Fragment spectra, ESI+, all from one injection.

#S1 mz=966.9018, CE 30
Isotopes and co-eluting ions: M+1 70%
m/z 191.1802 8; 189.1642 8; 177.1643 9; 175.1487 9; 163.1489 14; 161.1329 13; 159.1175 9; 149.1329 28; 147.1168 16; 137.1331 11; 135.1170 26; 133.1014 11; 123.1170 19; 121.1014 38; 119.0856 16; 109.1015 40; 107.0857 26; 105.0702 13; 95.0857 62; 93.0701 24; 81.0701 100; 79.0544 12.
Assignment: Low-mass fragments fit 161.1329 C12H17+, 159.1175 C12H15+, 149.1329 C11H17+, 147.1168 C11H15+, 137.1331 C10H17+, 135.1170 C10H15+, 133.1014 C10H13+, 123.1170 C9H15+, 119.0856 C9H11+, 109.1015 C8H13+, 107.0857 C8H11+, 105.0702 C8H9+, 95.0857 C7H11+, 93.0701 C7H9+, 81.0701 C6H9+, 79.0544 C6H7+. No confident formula. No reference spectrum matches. Elutes at 11.8 min.

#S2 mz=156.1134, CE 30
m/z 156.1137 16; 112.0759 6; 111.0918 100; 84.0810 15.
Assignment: C7H14N3O+; most likely C7H13N3O as [M+H]+. No structure assigned. Likely class: Carboxylic acids and derivatives. Elutes at 11.9 min.
Assigned peaks: m/z 84.0810 C5H10N+ (C2H4N2O lost) | m/z 111.0918 C6H11N2+ (CH3NO lost) | m/z 112.0759 C6H10NO+ (CH4N2 lost) | m/z 156.1137 C7H14N3O+ precursor

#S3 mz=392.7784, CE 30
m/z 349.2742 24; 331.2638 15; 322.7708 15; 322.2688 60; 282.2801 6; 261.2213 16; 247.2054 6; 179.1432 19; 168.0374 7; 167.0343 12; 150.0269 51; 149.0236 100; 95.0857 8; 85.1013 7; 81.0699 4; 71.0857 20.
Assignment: Low-mass fragments fit 95.0857 C7H11+, 85.1013 C6H13+, 71.0857 C5H11+. No confident formula. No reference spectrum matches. The spectrum may be mixed. Elutes at 11.8 min.

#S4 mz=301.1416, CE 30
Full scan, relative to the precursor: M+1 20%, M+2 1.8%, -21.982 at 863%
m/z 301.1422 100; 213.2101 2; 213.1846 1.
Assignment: Composition C16H22NaO4+; not identified further. This ion alone may not settle the call. Elutes at 11.9 min.

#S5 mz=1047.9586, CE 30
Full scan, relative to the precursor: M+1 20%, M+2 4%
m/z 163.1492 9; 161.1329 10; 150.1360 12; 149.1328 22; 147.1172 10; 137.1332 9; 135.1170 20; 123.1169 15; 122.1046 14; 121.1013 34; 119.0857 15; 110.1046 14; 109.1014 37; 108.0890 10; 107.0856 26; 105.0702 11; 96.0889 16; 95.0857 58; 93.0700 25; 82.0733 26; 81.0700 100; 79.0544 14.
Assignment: Low-mass fragments fit 161.1329 C12H17+, 149.1328 C11H17+, 147.1172 C11H15+, 135.1170 C10H15+, 123.1169 C9H15+, 119.0857 C9H11+, 109.1014 C8H13+, 107.0856 C8H11+, 105.0702 C8H9+, 95.0857 C7H11+, 93.0700 C7H9+, 81.0700 C6H9+, 79.0544 C6H7+. No confident formula. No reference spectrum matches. Elutes at 11.9 min.

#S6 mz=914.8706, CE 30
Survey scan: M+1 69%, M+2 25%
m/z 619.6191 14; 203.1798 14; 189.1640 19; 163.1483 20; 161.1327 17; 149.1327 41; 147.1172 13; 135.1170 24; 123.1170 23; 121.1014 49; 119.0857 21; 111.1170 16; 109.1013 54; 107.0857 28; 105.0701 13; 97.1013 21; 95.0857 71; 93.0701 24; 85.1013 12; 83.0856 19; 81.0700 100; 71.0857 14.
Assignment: Low-mass fragments fit 163.1483 C12H19+, 161.1327 C12H17+, 149.1327 C11H17+, 147.1172 C11H15+, 135.1170 C10H15+, 123.1170 C9H15+, 119.0857 C9H11+, 111.1170 C8H15+, 109.1013 C8H13+, 107.0857 C8H11+, 105.0701 C8H9+, 97.1013 C7H13+, 95.0857 C7H11+, 93.0701 C7H9+, 85.1013 C6H13+, 83.0856 C6H11+, 81.0700 C6H9+, 71.0857 C5H11+. No confident formula. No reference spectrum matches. Elutes at 11.8 min.

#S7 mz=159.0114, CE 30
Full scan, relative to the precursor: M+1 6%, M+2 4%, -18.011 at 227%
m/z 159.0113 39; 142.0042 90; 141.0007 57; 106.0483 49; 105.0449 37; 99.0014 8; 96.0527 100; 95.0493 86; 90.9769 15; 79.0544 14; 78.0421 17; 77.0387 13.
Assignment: Composition C6H7O3S+; not identified further. Much of the strong signal is not assigned to this ion. Elutes at 11.8 min.

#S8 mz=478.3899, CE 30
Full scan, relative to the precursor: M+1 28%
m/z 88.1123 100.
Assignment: Composition C29H52NO4+; not identified further. Likely class: Steroids and steroid derivatives. Elutes at 11.8 min.
Assigned peaks: m/z 88.1123 C5H14N+

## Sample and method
Organism or sample type: Arabidopsis thaliana
Acquired on: Thermo Q Exactive HF hybrid Orbitrap
This injection: method: lipidomics, CSH C18, positive mode; material: plant tissue
Dataset: Arabidopsis Nit1 knockout metabolomics
Repository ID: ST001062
